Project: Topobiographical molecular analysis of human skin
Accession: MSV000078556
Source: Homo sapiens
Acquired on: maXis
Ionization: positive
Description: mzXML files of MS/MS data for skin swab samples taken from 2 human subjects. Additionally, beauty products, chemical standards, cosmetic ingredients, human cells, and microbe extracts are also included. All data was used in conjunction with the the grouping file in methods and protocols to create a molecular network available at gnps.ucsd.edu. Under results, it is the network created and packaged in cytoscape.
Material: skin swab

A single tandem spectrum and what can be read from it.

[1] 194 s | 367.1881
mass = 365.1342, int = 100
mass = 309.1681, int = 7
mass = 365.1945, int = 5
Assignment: Tentative composition C21H28NaO4+. Another ion of the same compound would help confirm this. Some main peaks are unassigned, so the spectrum may be mixed.
